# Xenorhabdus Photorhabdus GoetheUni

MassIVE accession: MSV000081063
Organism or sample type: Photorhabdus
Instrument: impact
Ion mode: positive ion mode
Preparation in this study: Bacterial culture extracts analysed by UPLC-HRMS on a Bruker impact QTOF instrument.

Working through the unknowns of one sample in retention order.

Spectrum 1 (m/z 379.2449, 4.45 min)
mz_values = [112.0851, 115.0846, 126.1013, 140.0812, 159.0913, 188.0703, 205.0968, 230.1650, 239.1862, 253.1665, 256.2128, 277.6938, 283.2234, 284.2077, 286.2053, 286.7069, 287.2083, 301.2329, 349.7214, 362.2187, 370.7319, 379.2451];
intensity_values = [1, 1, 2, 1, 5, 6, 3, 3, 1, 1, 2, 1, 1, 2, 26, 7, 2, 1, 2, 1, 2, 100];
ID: Unassigned.

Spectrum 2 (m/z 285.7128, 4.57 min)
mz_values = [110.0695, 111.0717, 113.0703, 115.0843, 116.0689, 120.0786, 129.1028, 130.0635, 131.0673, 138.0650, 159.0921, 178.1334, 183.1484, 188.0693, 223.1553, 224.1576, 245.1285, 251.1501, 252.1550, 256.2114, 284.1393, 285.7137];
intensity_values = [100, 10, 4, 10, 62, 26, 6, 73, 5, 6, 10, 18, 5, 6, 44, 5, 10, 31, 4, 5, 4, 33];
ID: No confident match or formula.

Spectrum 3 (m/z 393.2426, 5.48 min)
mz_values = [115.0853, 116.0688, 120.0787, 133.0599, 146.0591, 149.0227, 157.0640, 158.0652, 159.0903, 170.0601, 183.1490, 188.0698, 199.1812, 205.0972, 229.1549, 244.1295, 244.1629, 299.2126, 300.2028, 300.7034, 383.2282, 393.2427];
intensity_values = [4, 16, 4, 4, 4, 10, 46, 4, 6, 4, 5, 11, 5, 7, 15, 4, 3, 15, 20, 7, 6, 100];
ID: Fragments with one fitting formula: 116.0688 C5H10NO2+, 115.0853 C5H11N2O+.
